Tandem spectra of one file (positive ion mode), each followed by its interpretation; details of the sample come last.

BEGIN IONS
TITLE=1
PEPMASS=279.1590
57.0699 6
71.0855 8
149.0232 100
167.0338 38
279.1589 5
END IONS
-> [M+H]+ of C16H22O4; best candidate, uncertain: MEHP, CCCCC(CC)COC(=O)c1ccccc1C(=O)O. Likely class: Benzene and substituted derivatives. Confidence 0.67. Retention time: 19.8 min. CE 21.
Peaks:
- 57.0699 = C4H9+
- 71.0855 = C5H11+
- 149.0232 = C8H5O3+ loss of C8H18O
- 167.0338 = C8H7O4+ loss of C8H16
- 279.1589 = precursor
Candidates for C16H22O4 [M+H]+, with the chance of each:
- 67% MEHP, CCCCC(CC)COC(=O)c1ccccc1C(=O)O
- 4% Octyl hydrogen phthalate, CCCCCCCCOC(=O)c1ccccc1C(=O)O
- 29% not listed

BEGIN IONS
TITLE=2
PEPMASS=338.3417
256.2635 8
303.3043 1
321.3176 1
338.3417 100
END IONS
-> Likely formula C22H43NO ([M+H]+, ion C22H44NO+). Confidence 0.89. Retention time: 19.8 min. CE 21.
Peaks:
- 256.2635 = C16H34NO+ loss of C6H10
- 303.3043 = C22H39+ loss of H2O + NH3
- 338.3417 = precursor

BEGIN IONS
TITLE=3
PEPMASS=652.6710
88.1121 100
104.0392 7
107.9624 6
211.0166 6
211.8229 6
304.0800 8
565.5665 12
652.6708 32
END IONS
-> Candidate ion formulas, none certain: C41H86N3O2+ 0.13. Retention time: 19.9 min. CE 21.

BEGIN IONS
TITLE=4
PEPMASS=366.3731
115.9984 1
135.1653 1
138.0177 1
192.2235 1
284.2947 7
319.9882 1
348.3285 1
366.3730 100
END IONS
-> Tentative composition C24H48NO+. Confidence 0.74. Retention time: 19.8 min. CE 21.
Peaks:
- 284.2947 = C18H38NO+ loss of C6H10
- 366.3730 = precursor

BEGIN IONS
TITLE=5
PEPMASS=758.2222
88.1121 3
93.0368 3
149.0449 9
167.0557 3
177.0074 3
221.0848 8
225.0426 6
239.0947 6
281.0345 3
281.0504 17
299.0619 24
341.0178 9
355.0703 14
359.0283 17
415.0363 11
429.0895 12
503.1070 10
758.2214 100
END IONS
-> No annotation. Retention time: 19.9 min. CE 21.

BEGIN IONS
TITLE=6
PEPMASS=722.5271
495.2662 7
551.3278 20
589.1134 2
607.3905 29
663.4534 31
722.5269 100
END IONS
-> Candidate ion formulas, none certain: C45H73NO4P+ 0.26. Neutral losses: C3H9N to 663.4534. Retention time: 19.9 min. CE 21.

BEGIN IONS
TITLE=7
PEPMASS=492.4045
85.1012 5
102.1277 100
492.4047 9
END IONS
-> [M+H]+ of C30H53NO4; best candidate, uncertain: CCCCCCNC(=O)CCC(C)C1CCC2C3C(O)CC4CC(O)CCC4(C)C3CC(O)C12C. Confidence 0.51. Retention time: 19.8 min. CE 21.
Peaks:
- 85.1012 = C6H13+
- 102.1277 = C6H16N+
- 492.4047 = precursor
Candidates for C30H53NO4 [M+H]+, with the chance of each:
- 51% CCCCCCNC(=O)CCC(C)C1CCC2C3C(O)CC4CC(O)CCC4(C)C3CC(O)C12C
- 4% CCCCCCNC(=O)CCC(C)C1CCC2C3C(O)C(O)C4CC(O)CCC4(C)C3CCC12C (in silico)
- 45% not listed

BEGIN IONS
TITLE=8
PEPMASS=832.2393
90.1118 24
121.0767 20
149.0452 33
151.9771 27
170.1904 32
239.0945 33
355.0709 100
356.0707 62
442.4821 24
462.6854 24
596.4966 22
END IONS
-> Reads as siloxane background ion. This scan alone may not settle the call. Confidence 0.93. Retention time: 19.8 min. CE 21.

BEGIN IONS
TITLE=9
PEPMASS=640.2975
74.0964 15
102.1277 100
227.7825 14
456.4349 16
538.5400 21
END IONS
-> Not annotated. Retention time: 19.8 min. CE 21.

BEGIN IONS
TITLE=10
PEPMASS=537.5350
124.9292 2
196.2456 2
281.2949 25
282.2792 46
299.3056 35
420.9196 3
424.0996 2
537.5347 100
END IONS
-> Likely N-[2-(hexadecanoylamino)ethyl]hexadecanamide, CCCCCCCCCCCCCCCC(=O)NCCNC(=O)CCCCCCCCCCCCCCC or a close isomer (C34H68N2O2, [M+H]+). Likely class: Fatty Acyls. Confidence 0.72. Retention time: 19.8 min. CE 21.
Peaks:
- 281.2949 = C18H37N2+
- 282.2792 = C18H36NO+
- 299.3056 = C18H39N2O+
- 537.5347 = precursor
Candidates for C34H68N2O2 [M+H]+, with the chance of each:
- 72% N-[2-(hexadecanoylamino)ethyl]hexadecanamide, CCCCCCCCCCCCCCCC(=O)NCCNC(=O)CCCCCCCCCCCCCCC
- 4% 2-hexyl-N-[2-(2-hexyldecanoylamino)ethyl]decanamide, CCCCCCCCC(CCCCCC)C(=O)NCCNC(=O)C(CCCCCC)CCCCCCCC
- 24% not listed

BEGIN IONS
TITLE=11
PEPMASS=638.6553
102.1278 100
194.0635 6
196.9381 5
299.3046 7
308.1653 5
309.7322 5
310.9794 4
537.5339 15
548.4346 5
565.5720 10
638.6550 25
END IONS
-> Candidate ion formulas, none certain: C40H84N3O2+ 0.17. Retention time: 19.9 min. CE 21.

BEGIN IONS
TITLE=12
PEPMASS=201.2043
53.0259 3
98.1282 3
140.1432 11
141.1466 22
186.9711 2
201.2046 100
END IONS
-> Composition C12H26NO+; not identified further. What was isolated is the M+1 isotope of that ion. Retention time: 19.8 min. CE 21.

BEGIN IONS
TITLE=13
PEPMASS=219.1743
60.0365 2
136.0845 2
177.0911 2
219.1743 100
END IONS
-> Tentative composition C15H23O+. Retention time: 19.8 min. CE 21.

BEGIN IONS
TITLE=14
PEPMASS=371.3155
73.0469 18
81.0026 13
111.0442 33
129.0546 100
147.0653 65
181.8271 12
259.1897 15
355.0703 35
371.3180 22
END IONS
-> [M+H]+ of C22H42O4, probably Di(2-ethylhexyl) adipate, CCCCC(CC)COC(=O)CCCCC(=O)OCC(CC)CCCC. Likely class: Fatty Acyls. Confidence 0.89. Retention time: 19.8 min. CE 21.
Peaks:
- 111.0442 = C6H7O2+
- 129.0546 = C6H9O3+
- 147.0653 = C6H11O4+
- 259.1897 = C14H27O4+ from *OC(=O)CCCCC(=O)OCC(CC)CCCC
- 371.3180 = precursor
Candidates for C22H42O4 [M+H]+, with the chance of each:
- 89% Di(2-ethylhexyl) adipate, CCCCC(CC)COC(=O)CCCCC(=O)OCC(CC)CCCC
- 3% Dioctyl adipate, CCCCCCCCOC(=O)CCCCC(=O)OCCCCCCCC
- 8% not listed

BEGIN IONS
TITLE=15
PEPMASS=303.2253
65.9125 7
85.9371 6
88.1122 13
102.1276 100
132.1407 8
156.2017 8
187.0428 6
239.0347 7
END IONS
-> Not annotated. Retention time: 19.8 min. CE 21.

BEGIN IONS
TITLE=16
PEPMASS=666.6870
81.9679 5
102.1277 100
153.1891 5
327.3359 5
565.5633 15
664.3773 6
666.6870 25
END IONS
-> Candidate ion formulas, none certain: C42H88N3O2+ 0.09. Retention time: 19.8 min. CE 21.

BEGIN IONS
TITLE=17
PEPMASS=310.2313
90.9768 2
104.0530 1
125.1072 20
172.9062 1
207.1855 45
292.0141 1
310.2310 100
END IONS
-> Tentative composition C17H32N3S+. Confidence 0.56. Retention time: 19.8 min. CE 21.
Peaks:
- 125.1072 = C7H13N2+ loss of C10H19NS
- 207.1855 = C13H23N2+ loss of C4H9NS
- 310.2310 = precursor
Candidates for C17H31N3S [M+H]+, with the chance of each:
- 46% N,N'-dicyclohexylthiomorpholine-4-carboximidamide, C1CCC(N=C(NC2CCCCC2)N2CCSCC2)CC1
- 54% not listed

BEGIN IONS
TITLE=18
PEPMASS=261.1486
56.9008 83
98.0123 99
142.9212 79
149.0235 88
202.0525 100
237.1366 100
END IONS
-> Composition C16H21O3+; not identified further. This ion alone may not settle the call. Much of the strong signal is not assigned to this ion. Retention time: 19.8 min. CE 21.

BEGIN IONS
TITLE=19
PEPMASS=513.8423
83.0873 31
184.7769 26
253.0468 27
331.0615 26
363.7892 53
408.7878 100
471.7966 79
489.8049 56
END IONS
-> Reads as inorganic or metal-containing ion. This scan alone may not settle the call. Confidence 0.78. Retention time: 19.9 min. CE 21.

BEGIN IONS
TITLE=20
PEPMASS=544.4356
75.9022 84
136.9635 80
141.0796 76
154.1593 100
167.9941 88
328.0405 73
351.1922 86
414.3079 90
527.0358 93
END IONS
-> Tentative composition C34H58NO4+. Retention time: 19.9 min. CE 21.

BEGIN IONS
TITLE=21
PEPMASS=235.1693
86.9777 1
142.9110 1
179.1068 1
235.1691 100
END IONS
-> Tentative composition C15H23O2+. Retention time: 19.9 min. CE 21.

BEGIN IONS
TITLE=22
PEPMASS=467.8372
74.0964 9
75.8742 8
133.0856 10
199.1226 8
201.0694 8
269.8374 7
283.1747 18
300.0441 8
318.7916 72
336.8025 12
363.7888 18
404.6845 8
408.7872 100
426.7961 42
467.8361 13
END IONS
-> Reads as inorganic or metal-containing ion. Confidence 0.80. Retention time: 19.9 min. CE 21.

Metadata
Organism or sample type: Homo sapiens; human cytomegalovirus
Mass spectrometer: Thermo Orbitrap Exploris 240
Study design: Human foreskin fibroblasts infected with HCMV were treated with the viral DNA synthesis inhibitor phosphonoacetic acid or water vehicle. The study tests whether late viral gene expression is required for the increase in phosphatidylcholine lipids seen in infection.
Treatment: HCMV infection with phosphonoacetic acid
Time: 72 hours post infection
Strain: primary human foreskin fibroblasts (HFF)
Dose: 100 ug/mL
Material: cultured primary fibroblast cells
Method: positive mode, reversed phase C18
Data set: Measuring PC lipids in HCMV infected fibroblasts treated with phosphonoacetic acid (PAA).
